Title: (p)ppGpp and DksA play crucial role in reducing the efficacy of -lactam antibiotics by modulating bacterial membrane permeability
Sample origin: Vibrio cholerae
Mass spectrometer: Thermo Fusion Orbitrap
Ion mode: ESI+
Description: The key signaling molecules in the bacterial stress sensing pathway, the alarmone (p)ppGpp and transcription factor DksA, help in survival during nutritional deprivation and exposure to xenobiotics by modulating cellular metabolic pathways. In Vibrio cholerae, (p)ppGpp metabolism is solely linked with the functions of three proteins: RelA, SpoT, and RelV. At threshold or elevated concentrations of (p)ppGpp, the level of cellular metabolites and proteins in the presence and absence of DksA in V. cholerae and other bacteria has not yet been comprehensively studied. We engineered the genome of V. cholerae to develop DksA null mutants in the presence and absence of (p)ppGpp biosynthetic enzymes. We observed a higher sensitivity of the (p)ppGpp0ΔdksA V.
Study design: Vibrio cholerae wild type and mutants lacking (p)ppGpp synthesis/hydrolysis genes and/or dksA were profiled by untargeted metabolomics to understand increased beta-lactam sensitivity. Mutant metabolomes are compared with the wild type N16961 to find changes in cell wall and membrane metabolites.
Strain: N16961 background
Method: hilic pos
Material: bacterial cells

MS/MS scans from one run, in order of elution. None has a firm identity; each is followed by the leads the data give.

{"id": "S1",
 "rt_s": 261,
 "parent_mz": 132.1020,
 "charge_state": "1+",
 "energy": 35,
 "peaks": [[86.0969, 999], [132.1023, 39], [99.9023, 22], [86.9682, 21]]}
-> Likely formula C6H13NO2 ([M+H]+, ion C6H14NO2+). Likely class: Carboxylic acids and derivatives. Estimated probability 0.83.
Peaks:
86.0969 = C5H12N+
132.1023 = C6H14NO2+ precursor
Possible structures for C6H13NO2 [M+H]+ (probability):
Isoleucine, CCC(C)C(N)C(=O)O, p=0.30
Leucine, CC(C)CC(N)C(=O)O, p=0.05
none of these, p=0.65

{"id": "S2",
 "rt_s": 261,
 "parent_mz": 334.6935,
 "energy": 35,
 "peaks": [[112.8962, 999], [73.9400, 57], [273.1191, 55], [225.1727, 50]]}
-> Likely inorganic or metal-containing ion. Estimated probability 0.65.

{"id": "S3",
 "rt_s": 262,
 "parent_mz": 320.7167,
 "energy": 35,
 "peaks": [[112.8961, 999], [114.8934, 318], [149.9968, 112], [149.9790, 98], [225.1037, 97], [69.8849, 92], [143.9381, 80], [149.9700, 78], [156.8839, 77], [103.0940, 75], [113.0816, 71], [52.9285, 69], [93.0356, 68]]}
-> Likely inorganic or metal-containing ion. Estimated probability 0.80.

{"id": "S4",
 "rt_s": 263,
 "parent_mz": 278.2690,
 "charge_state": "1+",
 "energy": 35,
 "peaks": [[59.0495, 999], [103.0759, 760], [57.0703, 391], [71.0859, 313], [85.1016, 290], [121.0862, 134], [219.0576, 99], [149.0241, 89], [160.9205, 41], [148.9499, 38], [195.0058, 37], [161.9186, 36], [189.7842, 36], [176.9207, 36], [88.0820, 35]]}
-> [M+NH4]+ of C15H32O3; a weak lead is 1-[2-(2-methoxyethoxy)ethoxy]decane, CCCCCCCCCCOCCOCCOC or something close to it. Estimated probability 0.52.
Peaks:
57.0703 = C4H9+
59.0495 = C3H7O+
71.0859 = C5H11+
85.1016 = C6H13+
103.0759 = C5H11O2+
121.0862 = C5H13O3+
Possible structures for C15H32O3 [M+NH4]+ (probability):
1-[2-(2-methoxyethoxy)ethoxy]decane, CCCCCCCCCCOCCOCCOC, p=0.52
2-(1-decoxypropan-2-yloxy)ethanol, CCCCCCCCCCOCC(C)OCCO, p=0.04
none of these, p=0.44

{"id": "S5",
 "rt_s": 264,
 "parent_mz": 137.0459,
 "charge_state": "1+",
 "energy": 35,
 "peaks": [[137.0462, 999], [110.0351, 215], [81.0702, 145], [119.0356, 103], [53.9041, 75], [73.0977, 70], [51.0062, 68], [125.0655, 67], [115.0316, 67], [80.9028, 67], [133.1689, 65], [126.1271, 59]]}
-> Ion formula C5H5N4O+; adduct and structure open. May be an in-source fragment. The spectrum may be mixed.

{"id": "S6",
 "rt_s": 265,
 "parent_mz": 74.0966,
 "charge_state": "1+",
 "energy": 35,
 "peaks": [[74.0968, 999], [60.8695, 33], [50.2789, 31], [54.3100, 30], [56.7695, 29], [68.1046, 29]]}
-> Best ion formula, uncertain: C4H12N+. This scan alone may not settle the call.

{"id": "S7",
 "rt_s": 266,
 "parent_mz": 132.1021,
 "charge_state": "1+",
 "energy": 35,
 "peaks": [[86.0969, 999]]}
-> Likely formula C6H13NO2 ([M+H]+, ion C6H14NO2+). Likely class: Carboxylic acids and derivatives. Estimated probability 0.99.
Peaks:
86.0969 = C5H12N+
Possible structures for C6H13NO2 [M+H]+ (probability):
Leucine, CC(C)CC(N)C(=O)O, p=0.31
Isoleucine, CCC(C)C(N)C(=O)O, p=0.08
Norleucine, CCCCC(N)C(=O)O, p=0.05
none of these, p=0.56

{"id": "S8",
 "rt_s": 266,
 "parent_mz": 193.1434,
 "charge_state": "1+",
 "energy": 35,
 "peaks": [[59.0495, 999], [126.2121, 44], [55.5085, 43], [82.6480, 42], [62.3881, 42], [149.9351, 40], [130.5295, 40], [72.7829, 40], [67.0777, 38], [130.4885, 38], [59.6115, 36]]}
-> Ion formula C9H21O4+; adduct and structure open. Estimated probability 0.97.
Peaks:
59.0495 = C3H7O+

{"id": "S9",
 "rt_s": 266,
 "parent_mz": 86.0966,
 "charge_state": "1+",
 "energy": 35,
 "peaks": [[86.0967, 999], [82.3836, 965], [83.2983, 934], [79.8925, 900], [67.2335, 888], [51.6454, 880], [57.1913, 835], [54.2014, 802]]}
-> Ion formula C5H12N+; adduct and structure open. This scan alone may not settle the call. Much of the strong signal is not assigned to this ion.

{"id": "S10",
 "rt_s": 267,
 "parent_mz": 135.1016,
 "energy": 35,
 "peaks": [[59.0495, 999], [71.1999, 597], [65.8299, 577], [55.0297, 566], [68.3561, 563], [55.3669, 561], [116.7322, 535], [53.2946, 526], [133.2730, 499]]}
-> Ion formula C6H15O3+; adduct and structure open. This scan alone may not settle the call. Much of the strong signal is not assigned to this ion.

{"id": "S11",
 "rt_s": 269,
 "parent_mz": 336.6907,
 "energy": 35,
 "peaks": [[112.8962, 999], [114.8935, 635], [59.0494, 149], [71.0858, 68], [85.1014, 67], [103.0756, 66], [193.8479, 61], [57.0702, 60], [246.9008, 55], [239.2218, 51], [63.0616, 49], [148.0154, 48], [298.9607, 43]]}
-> Likely inorganic or metal-containing ion. Estimated probability 0.80.

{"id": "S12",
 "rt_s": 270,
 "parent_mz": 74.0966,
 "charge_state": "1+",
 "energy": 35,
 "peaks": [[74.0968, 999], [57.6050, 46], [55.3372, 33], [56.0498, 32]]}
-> Best ion formula, uncertain: C4H12N+. This scan alone may not settle the call.

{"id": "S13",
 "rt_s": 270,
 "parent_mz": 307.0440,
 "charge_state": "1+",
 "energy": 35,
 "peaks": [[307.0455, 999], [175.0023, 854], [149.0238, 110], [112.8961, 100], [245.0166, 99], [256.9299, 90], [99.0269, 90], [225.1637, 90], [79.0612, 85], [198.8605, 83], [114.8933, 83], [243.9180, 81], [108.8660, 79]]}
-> [M+K]+ of C10H12N4O5; best candidate, uncertain: Inosine, O=c1nc[nH]c2c1ncn2C1OC(CO)C(O)C1O. Another ion of the same compound would help confirm this. Estimated probability 0.56.
Peaks:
175.0023 = C5H4KN4O+
307.0455 = C10H12KN4O5+ precursor

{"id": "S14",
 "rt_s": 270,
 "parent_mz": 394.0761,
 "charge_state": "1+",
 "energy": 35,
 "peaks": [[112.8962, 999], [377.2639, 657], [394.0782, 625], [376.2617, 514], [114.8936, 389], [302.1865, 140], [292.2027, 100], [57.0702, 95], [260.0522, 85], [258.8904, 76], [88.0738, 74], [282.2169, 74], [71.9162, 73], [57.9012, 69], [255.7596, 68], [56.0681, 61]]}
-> Ion formula C13H17KN5O7+; adduct and structure open. Another ion of the same compound would help confirm this. Much of the strong signal is not assigned to this ion.

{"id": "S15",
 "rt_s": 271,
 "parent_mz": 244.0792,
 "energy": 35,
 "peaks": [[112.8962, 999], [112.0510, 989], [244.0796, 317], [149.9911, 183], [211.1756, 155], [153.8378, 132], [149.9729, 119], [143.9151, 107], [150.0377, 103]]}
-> Ion formula C8H15NNaO6+; adduct and structure open. Another ion of the same compound would help confirm this.
